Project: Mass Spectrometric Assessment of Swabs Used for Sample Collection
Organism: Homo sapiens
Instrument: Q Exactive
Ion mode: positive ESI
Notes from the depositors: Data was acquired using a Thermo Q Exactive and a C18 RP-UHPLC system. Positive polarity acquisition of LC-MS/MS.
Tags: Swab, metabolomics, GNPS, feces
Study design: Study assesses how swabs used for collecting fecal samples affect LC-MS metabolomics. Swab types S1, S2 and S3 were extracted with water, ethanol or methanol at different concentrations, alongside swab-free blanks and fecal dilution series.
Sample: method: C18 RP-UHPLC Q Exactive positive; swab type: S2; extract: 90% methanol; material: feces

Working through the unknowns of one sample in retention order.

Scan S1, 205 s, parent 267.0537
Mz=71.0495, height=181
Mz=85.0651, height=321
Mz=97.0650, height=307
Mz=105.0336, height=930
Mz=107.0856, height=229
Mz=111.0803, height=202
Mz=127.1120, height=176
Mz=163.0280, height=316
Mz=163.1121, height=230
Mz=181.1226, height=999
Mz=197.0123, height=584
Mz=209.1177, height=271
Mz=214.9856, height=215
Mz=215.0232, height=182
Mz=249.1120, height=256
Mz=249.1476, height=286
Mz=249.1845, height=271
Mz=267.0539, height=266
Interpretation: Fragments with one fitting formula: 127.1120 C8H15O+, 107.0856 C8H11+, 97.0650 C6H9O+, 85.0651 C5H9O+, 71.0495 C4H7O+.

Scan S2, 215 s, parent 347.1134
Mz=99.0444, height=74, id=C5H7O2+
Mz=119.0496, height=86, id=C8H7O+
Mz=147.0441, height=88, id=C9H7O2+
Mz=153.0552, height=109, id=C8H9O3+
Mz=154.0628, height=571, id=C8H10O3+•
Mz=165.0550, height=198, id=C9H9O3+
Mz=175.0395, height=83, id=C10H7O3+
Mz=179.0709, height=294, id=C10H11O3+
Mz=193.0502, height=224, id=C10H9O4+
Mz=207.0659, height=82, id=C11H11O4+
Mz=227.0705, height=86, id=C14H11O3+
Mz=255.0662, height=93, id=C15H11O4+ (loss of C3H8O3)
Mz=283.0609, height=84, id=C16H11O5+ (loss of C2H8O2)
Mz=287.0918, height=81, id=C16H15O5+ (loss of C2H4O2)
Mz=315.0863, height=999, id=C17H15O6+ (loss of CH4O)
Mz=316.0912, height=97
Mz=319.1180, height=348, id=C17H19O6+ (loss of CO)
Mz=347.1125, height=252, id=C18H19O7+ precursor
Interpretation: C18H19O7+; most likely C18H18O7 as [M+H]+. No structure assigned. (p = 0.90)

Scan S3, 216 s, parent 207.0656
Mz=91.0544, height=170, id=C7H7+
Mz=119.0494, height=262, id=C8H7O+ (loss of C3H4O3)
Mz=119.0856, height=87, id=C9H11+ (loss of C2O4)
Mz=121.0650, height=81, id=C8H9O+ (loss of C3H2O3)
Mz=123.0807, height=92, id=C8H11O+ (loss of C3O3)
Mz=136.0522, height=85
Mz=147.0443, height=248, id=C9H7O2+ (loss of C2H4O2)
Mz=147.1170, height=124
Mz=149.0236, height=999, id=C8H5O3+ (loss of C3H6O)
Mz=149.0599, height=76, id=C9H9O2+ (loss of C2H2O2)
Mz=149.0964, height=196
Mz=151.0755, height=185, id=C9H11O2+ (loss of C2O2)
Mz=161.0961, height=80
Mz=164.0471, height=245, id=C9H8O3+•
Mz=179.0705, height=302, id=C10H11O3+ (loss of CO)
Mz=189.1275, height=104
Mz=192.0419, height=106, id=C10H8O4+•
Mz=207.0657, height=843, id=C11H11O4+ precursor
Interpretation: Tentative composition C11H11O4+. The call may need more than this one scan. (p = 0.75)

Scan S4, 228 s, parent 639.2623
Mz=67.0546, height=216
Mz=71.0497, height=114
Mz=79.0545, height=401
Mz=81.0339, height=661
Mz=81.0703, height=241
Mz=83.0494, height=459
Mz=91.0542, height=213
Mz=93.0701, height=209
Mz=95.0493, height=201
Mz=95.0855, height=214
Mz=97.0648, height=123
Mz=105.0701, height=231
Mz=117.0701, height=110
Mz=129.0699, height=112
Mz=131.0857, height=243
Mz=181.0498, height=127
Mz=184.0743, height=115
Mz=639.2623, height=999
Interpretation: Fragments with one fitting formula: 131.0857 C10H11+, 129.0699 C10H9+, 117.0701 C9H9+, 105.0701 C8H9+, 97.0648 C6H9O+, 95.0855 C7H11+, 95.0493 C6H7O+, 93.0701 C7H9+, 91.0542 C7H7+, 83.0494 C5H7O+, 81.0703 C6H9+, 81.0339 C5H5O+, 79.0545 C6H7+, 71.0497 C4H7O+, 67.0546 C5H7+. Often a marker: 91.0542 (benzyl or tropylium); isomers are possible. Candidate ion formulas, none certain: C31H43O14+ (score 0.18, explains 96%).

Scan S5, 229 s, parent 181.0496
Mz=65.0391, height=97, id=C5H5+
Mz=67.0546, height=47, id=C5H7+
Mz=82.0416, height=37
Mz=85.0287, height=72, id=C4H5O2+ (loss of C5H4O2)
Mz=93.0701, height=60, id=C7H9+ (loss of C2O4)
Mz=95.0494, height=61, id=C6H7O+ (loss of C3H2O3)
Mz=97.0650, height=49, id=C6H9O+ (loss of C3O3)
Mz=107.0857, height=35
Mz=110.0365, height=51, id=C6H6O2+•
Mz=111.0443, height=45, id=C6H7O2+ (loss of C3H2O2)
Mz=121.0652, height=72
Mz=121.1014, height=78
Mz=125.0600, height=46, id=C7H9O2+ (loss of C2O2)
Mz=135.0806, height=67
Mz=149.0600, height=39
Mz=163.0756, height=38
Mz=171.0655, height=232
Mz=181.0499, height=999, id=C9H9O4+ precursor
Interpretation: Tentatively Syringic acid, COc1cc(C(=O)O)cc(OC)c1O (C9H10O5, [M+H-H2O]+). (p = 0.56).
Candidates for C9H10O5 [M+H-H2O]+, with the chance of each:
  Syringic acid, COc1cc(C(=O)O)cc(OC)c1O, p=56%
  3-Hydroxy-4,5-dimethoxybenzoic acid, COc1cc(C(=O)O)cc(O)c1OC, p=5%
  other, p=39%

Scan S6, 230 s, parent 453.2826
Mz=81.0703, height=6, id=C6H9+
Mz=89.0598, height=36, id=C4H9O2+
Mz=99.0442, height=7, id=C5H7O2+
Mz=107.0855, height=6, id=C8H11+
Mz=109.1014, height=8, id=C8H13+
Mz=123.0425, height=6, id=C5H8NaO2+
Mz=125.0963, height=15, id=C8H13O+
Mz=133.0865, height=15, id=C6H13O3+
Mz=146.0606, height=6
Mz=149.0966, height=6, id=C10H13O+
Mz=165.0909, height=7, id=C10H13O2+
Mz=237.1113, height=7
Mz=251.1268, height=7, id=C12H20NaO4+
Mz=336.1866, height=6
Mz=337.1621, height=8, id=C16H26NaO6+
Mz=434.2567, height=6
Mz=435.2744, height=75
Mz=453.2845, height=999, id=C23H42NaO7+ precursor
Interpretation: C23H42NaO7+; most likely C23H42O7 as [M+Na]+. No structure assigned. (p = 0.75)

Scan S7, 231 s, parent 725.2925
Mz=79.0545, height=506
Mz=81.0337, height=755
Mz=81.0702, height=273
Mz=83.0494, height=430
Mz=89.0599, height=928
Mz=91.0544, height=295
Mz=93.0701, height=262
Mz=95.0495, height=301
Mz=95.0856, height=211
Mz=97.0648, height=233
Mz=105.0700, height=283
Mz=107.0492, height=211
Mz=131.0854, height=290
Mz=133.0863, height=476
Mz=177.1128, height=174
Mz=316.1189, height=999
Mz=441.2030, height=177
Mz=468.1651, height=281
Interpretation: Fragments with one fitting formula: 133.0863 C6H13O3+, 131.0854 C10H11+, 107.0492 C7H7O+, 105.0700 C8H9+, 97.0648 C6H9O+, 95.0856 C7H11+, 95.0495 C6H7O+, 93.0701 C7H9+, 91.0544 C7H7+, 89.0599 C4H9O2+, 83.0494 C5H7O+, 81.0702 C6H9+, 81.0337 C5H5O+, 79.0545 C6H7+. Often a marker: 133.0863 (polyethylene glycol unit), 91.0544 (benzyl or tropylium), 89.0599 (polyethylene glycol unit); isomers are possible. Candidate ion formulas, none certain: C37H45N2O13+ (score 0.19, explains 100%).

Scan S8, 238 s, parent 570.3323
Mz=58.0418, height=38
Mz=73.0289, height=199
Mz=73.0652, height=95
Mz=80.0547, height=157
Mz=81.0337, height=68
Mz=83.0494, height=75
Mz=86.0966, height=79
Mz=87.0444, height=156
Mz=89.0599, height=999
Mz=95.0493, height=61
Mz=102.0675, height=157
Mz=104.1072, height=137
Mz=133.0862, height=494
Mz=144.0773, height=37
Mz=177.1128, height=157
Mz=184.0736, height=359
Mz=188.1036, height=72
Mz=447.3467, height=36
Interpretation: Fragments with one fitting formula: 133.0862 C6H13O3+, 104.1072 C5H14NO+, 95.0493 C6H7O+, 89.0599 C4H9O2+, 87.0444 C4H7O2+, 86.0966 C5H12N+, 83.0494 C5H7O+, 81.0337 C5H5O+, 73.0652 C4H9O+, 73.0289 C3H5O2+. Often a marker: 133.0862 (polyethylene glycol unit), 89.0599 (polyethylene glycol unit); isomers are possible.

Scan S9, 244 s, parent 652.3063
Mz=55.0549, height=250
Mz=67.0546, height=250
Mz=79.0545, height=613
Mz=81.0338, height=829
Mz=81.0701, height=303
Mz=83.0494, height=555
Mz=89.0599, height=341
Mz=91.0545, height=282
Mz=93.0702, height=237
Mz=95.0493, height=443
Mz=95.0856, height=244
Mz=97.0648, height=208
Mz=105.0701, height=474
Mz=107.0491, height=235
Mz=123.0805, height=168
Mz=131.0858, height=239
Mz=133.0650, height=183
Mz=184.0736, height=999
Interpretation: Fragments with one fitting formula: 131.0858 C10H11+, 123.0805 C8H11O+, 107.0491 C7H7O+, 105.0701 C8H9+, 97.0648 C6H9O+, 95.0856 C7H11+, 95.0493 C6H7O+, 93.0702 C7H9+, 91.0545 C7H7+, 89.0599 C4H9O2+, 83.0494 C5H7O+, 81.0701 C6H9+, 81.0338 C5H5O+, 79.0545 C6H7+, 67.0546 C5H7+, 55.0549 C4H7+. Often a marker: 91.0545 (benzyl or tropylium), 89.0599 (polyethylene glycol unit); isomers are possible.

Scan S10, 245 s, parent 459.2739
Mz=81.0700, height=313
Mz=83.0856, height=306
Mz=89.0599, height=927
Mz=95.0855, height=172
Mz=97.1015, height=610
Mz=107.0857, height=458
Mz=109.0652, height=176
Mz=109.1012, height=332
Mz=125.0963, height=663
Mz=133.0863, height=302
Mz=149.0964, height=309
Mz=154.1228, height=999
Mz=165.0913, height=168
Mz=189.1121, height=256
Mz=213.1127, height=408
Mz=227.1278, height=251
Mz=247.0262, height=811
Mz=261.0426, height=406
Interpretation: Fragments with one fitting formula: 154.1228 C9H16NO+, 149.0964 C10H13O+, 133.0863 C6H13O3+, 125.0963 C8H13O+, 109.1012 C8H13+, 109.0652 C7H9O+, 107.0857 C8H11+, 97.1015 C7H13+, 95.0855 C7H11+, 89.0599 C4H9O2+, 83.0856 C6H11+, 81.0700 C6H9+. Often a marker: 133.0863 (polyethylene glycol unit), 89.0599 (polyethylene glycol unit); isomers are possible.

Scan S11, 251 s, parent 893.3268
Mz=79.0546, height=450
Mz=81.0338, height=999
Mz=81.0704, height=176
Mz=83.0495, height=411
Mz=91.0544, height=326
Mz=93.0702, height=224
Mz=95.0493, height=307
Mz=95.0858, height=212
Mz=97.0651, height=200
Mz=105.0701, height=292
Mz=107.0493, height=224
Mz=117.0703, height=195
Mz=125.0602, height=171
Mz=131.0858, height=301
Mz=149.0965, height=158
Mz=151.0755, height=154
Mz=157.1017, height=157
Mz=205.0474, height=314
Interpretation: Fragments with one fitting formula: 157.1017 C12H13+, 149.0965 C10H13O+, 131.0858 C10H11+, 125.0602 C7H9O2+, 117.0703 C9H9+, 107.0493 C7H7O+, 105.0701 C8H9+, 97.0651 C6H9O+, 95.0858 C7H11+, 95.0493 C6H7O+, 93.0702 C7H9+, 91.0544 C7H7+, 83.0495 C5H7O+, 81.0704 C6H9+, 81.0338 C5H5O+, 79.0546 C6H7+. Often a marker: 91.0544 (benzyl or tropylium); isomers are possible.

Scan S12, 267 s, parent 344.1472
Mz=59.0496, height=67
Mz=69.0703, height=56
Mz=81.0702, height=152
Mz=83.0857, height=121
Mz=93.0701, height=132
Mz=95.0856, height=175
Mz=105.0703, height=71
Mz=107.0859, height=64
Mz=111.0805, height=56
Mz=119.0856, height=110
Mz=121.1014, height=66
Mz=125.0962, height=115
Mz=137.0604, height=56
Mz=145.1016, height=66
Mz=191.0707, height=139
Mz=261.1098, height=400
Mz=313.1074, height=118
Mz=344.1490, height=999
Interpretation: Candidate ion formulas, none certain: C12H27NO8P+ (score 0.75, explains 94%). If C12H27NO8P+: main product ions: 261.1098 C8H22O7P+, 191.0707 C11H11O3+, 145.1016 C11H13+, 137.0604 C8H9O2+, 125.0962 C8H13O+, 121.1014 C9H13+, 119.0856 C9H11+, 111.0805 C7H11O+, 107.0859 C8H11+, 105.0703 C8H9+, 95.0856 C7H11+, 93.0701 C7H9+, 83.0857 C6H11+, 81.0702 C6H9+, 69.0703 C5H9+, 59.0496 C3H7O+.

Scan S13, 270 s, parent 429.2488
Mz=55.0548, height=239, id=C4H7+
Mz=67.0546, height=208, id=C5H7+
Mz=71.0495, height=300, id=C4H7O+
Mz=79.0545, height=279, id=C6H7+
Mz=81.0702, height=265, id=C6H9+
Mz=83.0857, height=239, id=C6H11+
Mz=89.0599, height=235, id=C4H9O2+
Mz=93.0701, height=418, id=C7H9+
Mz=95.0857, height=186, id=C7H11+
Mz=97.1014, height=839, id=C7H13+
Mz=107.0857, height=399, id=C8H11+
Mz=121.1013, height=278, id=C9H13+
Mz=125.0963, height=999, id=C8H13O+
Mz=139.1121, height=384, id=C9H15O+
Mz=149.0600, height=894, id=C9H9O2+
Mz=149.0961, height=207, id=C10H13O+
Mz=189.1125, height=629, id=C9H17O4+
Mz=429.2483, height=261, id=C22H37O8+ precursor
Interpretation: C22H37O8+; most likely C22H36O8 as [M+H]+. No structure assigned. (p = 0.79)

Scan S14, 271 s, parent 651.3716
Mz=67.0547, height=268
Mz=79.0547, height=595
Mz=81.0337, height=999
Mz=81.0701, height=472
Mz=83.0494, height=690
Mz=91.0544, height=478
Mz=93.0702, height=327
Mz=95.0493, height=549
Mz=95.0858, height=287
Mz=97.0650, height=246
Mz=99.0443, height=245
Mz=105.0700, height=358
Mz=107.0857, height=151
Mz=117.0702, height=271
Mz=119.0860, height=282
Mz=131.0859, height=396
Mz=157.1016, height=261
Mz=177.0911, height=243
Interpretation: Fragments with one fitting formula: 157.1016 C12H13+, 131.0859 C10H11+, 119.0860 C9H11+, 117.0702 C9H9+, 107.0857 C8H11+, 105.0700 C8H9+, 99.0443 C5H7O2+, 97.0650 C6H9O+, 95.0858 C7H11+, 95.0493 C6H7O+, 93.0702 C7H9+, 91.0544 C7H7+, 83.0494 C5H7O+, 81.0701 C6H9+, 81.0337 C5H5O+, 79.0547 C6H7+, 67.0547 C5H7+. Often a marker: 91.0544 (benzyl or tropylium); isomers are possible. Candidate ion formulas, none certain: C35H55O11+ (score 0.16, explains 100%).

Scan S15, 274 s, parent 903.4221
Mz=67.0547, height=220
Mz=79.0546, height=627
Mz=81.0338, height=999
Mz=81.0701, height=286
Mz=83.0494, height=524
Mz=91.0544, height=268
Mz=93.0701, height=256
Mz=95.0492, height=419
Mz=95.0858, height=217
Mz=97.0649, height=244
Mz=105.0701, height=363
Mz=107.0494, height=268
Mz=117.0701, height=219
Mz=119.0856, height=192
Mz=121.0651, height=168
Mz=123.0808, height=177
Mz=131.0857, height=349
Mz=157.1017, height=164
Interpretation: Fragments with one fitting formula: 157.1017 C12H13+, 131.0857 C10H11+, 123.0808 C8H11O+, 121.0651 C8H9O+, 119.0856 C9H11+, 117.0701 C9H9+, 107.0494 C7H7O+, 105.0701 C8H9+, 97.0649 C6H9O+, 95.0858 C7H11+, 95.0492 C6H7O+, 93.0701 C7H9+, 91.0544 C7H7+, 83.0494 C5H7O+, 81.0701 C6H9+, 81.0338 C5H5O+, 79.0546 C6H7+, 67.0547 C5H7+. Often a marker: 91.0544 (benzyl or tropylium); isomers are possible.

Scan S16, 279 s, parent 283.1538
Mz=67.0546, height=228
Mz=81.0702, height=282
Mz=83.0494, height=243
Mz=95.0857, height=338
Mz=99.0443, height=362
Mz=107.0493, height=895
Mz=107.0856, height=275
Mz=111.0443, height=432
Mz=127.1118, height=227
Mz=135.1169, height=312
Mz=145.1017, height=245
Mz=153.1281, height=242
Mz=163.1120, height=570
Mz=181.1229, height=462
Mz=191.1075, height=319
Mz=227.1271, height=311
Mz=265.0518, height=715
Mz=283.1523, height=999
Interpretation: Fragments with one fitting formula: 163.1120 C11H15O+, 153.1281 C10H17O+, 145.1017 C11H13+, 135.1169 C10H15+, 127.1118 C8H15O+, 111.0443 C6H7O2+, 107.0856 C8H11+, 107.0493 C7H7O+, 99.0443 C5H7O2+, 95.0857 C7H11+, 83.0494 C5H7O+, 81.0702 C6H9+, 67.0546 C5H7+.

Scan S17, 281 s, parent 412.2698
Mz=55.0549, height=417, id=C4H7+
Mz=67.0546, height=285, id=C5H7+
Mz=79.0546, height=354, id=C6H7+
Mz=81.0701, height=351, id=C6H9+
Mz=83.0494, height=289, id=C5H7O+
Mz=83.0859, height=391, id=C6H11+
Mz=93.0700, height=497, id=C7H9+
Mz=95.0856, height=396, id=C7H11+
Mz=97.1014, height=700, id=C7H13+
Mz=99.0442, height=263, id=C5H7O2+
Mz=107.0858, height=522, id=C8H11+
Mz=109.1014, height=495, id=C8H13+
Mz=121.1012, height=656, id=C9H13+
Mz=123.0806, height=441, id=C8H11O+
Mz=125.0962, height=999, id=C8H13O+
Mz=133.1016, height=259, id=C10H13+
Mz=189.1122, height=553, id=C9H17O4+
Mz=227.1286, height=338, id=C12H19O4+
Interpretation: Tentative composition C22H38NO6+. (p = 0.83)

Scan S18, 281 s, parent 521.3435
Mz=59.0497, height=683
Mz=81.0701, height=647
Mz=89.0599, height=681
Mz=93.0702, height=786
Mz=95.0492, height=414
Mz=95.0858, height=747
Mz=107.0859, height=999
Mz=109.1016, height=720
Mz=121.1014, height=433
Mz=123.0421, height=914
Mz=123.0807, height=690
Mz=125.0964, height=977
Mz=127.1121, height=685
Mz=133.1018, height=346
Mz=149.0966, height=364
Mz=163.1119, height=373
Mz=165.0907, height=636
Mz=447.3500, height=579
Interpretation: Fragments with one fitting formula: 163.1119 C11H15O+, 149.0966 C10H13O+, 133.1018 C10H13+, 127.1121 C8H15O+, 125.0964 C8H13O+, 123.0807 C8H11O+, 121.1014 C9H13+, 109.1016 C8H13+, 107.0859 C8H11+, 95.0858 C7H11+, 95.0492 C6H7O+, 93.0702 C7H9+, 89.0599 C4H9O2+, 81.0701 C6H9+, 59.0497 C3H7O+. Often a marker: 89.0599 (polyethylene glycol unit); isomers are possible.

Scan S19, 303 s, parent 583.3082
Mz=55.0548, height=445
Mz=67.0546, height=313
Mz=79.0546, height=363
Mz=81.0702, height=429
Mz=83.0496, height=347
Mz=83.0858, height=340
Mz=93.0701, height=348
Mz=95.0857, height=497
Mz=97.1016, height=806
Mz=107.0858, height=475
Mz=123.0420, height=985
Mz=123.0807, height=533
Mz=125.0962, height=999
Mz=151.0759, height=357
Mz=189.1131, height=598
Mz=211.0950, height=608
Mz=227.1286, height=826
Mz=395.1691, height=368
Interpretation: Fragments with one fitting formula: 151.0759 C9H11O2+, 125.0962 C8H13O+, 123.0807 C8H11O+, 107.0858 C8H11+, 97.1016 C7H13+, 95.0857 C7H11+, 93.0701 C7H9+, 83.0858 C6H11+, 83.0496 C5H7O+, 81.0702 C6H9+, 79.0546 C6H7+, 67.0546 C5H7+, 55.0548 C4H7+.

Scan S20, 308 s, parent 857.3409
Mz=67.0546, height=127, id=C5H7+
Mz=79.0547, height=641, id=C6H7+
Mz=81.0337, height=999, id=C5H5O+
Mz=81.0703, height=365, id=C6H9+
Mz=83.0495, height=475, id=C5H7O+
Mz=91.0545, height=538, id=C7H7+
Mz=93.0701, height=475, id=C7H9+
Mz=95.0494, height=400, id=C6H7O+
Mz=95.0857, height=246, id=C7H11+
Mz=105.0699, height=507, id=C8H9+
Mz=117.0701, height=317, id=C9H9+
Mz=119.0858, height=131, id=C9H11+
Mz=123.0806, height=280, id=C8H11O+
Mz=129.0701, height=316, id=C10H9+
Mz=131.0859, height=332, id=C10H11+
Mz=147.0807, height=122, id=C10H11O+
Mz=157.1017, height=156, id=C12H13+
Mz=295.1671, height=130, id=C18H24NaO2+
Interpretation: Tentative composition C38H58NaO20+. The call may need more than this one scan. (p = 0.52).
Candidates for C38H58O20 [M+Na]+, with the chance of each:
  CC(=O)OC(C)CC(=O)OC(C)CC(=O)OC(C)CC(=O)OC(C)CC(=O)OC(C)CC(=O)OC(C)CC(=O)OC(C)CC(=O)OC(C)CC(=O)OC(C)CC(=O)O (in silico), p=10%
  other, p=90%

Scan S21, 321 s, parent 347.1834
Mz=69.0702, height=40, id=C5H9+
Mz=71.0861, height=42, id=C5H11+
Mz=81.0702, height=68, id=C6H9+
Mz=91.0544, height=80, id=C7H7+
Mz=93.0701, height=107, id=C7H9+
Mz=95.0494, height=36, id=C6H7O+
Mz=95.0857, height=86, id=C7H11+
Mz=97.1014, height=37, id=C7H13+
Mz=105.0338, height=78, id=C7H5O+
Mz=107.0858, height=93, id=C8H11+
Mz=109.1014, height=79, id=C8H13+
Mz=119.0854, height=42, id=C9H11+
Mz=133.1018, height=36, id=C10H13+
Mz=135.1165, height=37, id=C10H15+
Mz=147.1176, height=36, id=C11H15+
Mz=149.0601, height=40, id=C9H9O2+
Mz=307.0945, height=39
Mz=347.1839, height=999, id=C18H28NaO5+ precursor
Interpretation: Tentative composition C18H28NaO5+. Another ion of the same compound would help confirm this. (p = 0.78)

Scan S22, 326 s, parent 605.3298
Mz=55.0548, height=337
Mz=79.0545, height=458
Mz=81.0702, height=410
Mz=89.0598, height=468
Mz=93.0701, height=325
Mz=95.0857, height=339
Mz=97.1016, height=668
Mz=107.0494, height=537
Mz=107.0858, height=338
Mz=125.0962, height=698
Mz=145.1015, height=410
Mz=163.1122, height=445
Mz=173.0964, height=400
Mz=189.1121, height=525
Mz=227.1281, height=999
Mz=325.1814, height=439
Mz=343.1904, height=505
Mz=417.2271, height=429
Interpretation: Fragments with one fitting formula: 163.1122 C11H15O+, 145.1015 C11H13+, 125.0962 C8H13O+, 107.0858 C8H11+, 107.0494 C7H7O+, 97.1016 C7H13+, 95.0857 C7H11+, 93.0701 C7H9+, 89.0598 C4H9O2+, 81.0702 C6H9+, 79.0545 C6H7+, 55.0548 C4H7+. Often a marker: 89.0598 (polyethylene glycol unit); isomers are possible. Candidate ion formulas, none certain: C33H49O10+ (score 0.14, explains 100%).

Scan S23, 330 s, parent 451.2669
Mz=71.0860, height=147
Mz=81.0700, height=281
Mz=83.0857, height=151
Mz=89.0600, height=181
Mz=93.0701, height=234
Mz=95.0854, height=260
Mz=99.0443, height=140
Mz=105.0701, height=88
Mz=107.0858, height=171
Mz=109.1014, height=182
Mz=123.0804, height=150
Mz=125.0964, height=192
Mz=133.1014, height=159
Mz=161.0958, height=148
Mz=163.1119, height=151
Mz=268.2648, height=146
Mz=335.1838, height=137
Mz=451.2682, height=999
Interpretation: Fragments with one fitting formula: 163.1119 C11H15O+, 133.1014 C10H13+, 125.0964 C8H13O+, 123.0804 C8H11O+, 109.1014 C8H13+, 107.0858 C8H11+, 105.0701 C8H9+, 99.0443 C5H7O2+, 95.0854 C7H11+, 93.0701 C7H9+, 89.0600 C4H9O2+, 83.0857 C6H11+, 81.0700 C6H9+, 71.0860 C5H11+. Often a marker: 89.0600 (polyethylene glycol unit); isomers are possible. Candidate ion formulas, none certain: C23H40NaO7+ (score 0.12, explains 95%).

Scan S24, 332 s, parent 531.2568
Mz=55.0547, height=71, id=C4H7+
Mz=69.0703, height=77, id=C5H9+
Mz=79.0545, height=54, id=C6H7+
Mz=81.0701, height=70, id=C6H9+
Mz=83.0859, height=54, id=C6H11+
Mz=93.0700, height=47, id=C7H9+
Mz=95.0858, height=70, id=C7H11+
Mz=97.0654, height=47, id=C6H9O+
Mz=97.1015, height=161, id=C7H13+
Mz=107.0858, height=140, id=C8H11+
Mz=119.0857, height=999, id=C9H11+
Mz=125.0963, height=209, id=C8H13O+
Mz=133.0652, height=137, id=C9H9O+
Mz=135.0813, height=46, id=C9H11O+
Mz=149.0601, height=55, id=C9H9O2+
Mz=149.0968, height=47, id=C10H13O+
Mz=227.1288, height=52, id=C12H19O4+
Mz=531.2632, height=367, id=C27H40NaO9+ precursor
Interpretation: Tentative composition C27H40NaO9+. (p = 0.59)

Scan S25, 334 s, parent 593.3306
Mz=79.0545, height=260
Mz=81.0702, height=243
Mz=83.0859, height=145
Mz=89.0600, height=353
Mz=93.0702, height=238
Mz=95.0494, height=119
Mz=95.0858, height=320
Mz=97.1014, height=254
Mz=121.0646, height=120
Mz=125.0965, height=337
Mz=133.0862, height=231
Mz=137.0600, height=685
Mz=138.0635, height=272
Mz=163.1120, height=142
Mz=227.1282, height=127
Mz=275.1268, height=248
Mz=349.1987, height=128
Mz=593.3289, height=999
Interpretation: Fragments with one fitting formula: 163.1120 C11H15O+, 133.0862 C6H13O3+, 125.0965 C8H13O+, 97.1014 C7H13+, 95.0858 C7H11+, 95.0494 C6H7O+, 93.0702 C7H9+, 89.0600 C4H9O2+, 83.0859 C6H11+, 81.0702 C6H9+, 79.0545 C6H7+. Often a marker: 133.0862 (polyethylene glycol unit), 89.0600 (polyethylene glycol unit); isomers are possible. Candidate ion formulas, none certain: C30H50NaO10+ (score 0.09, explains 94%).
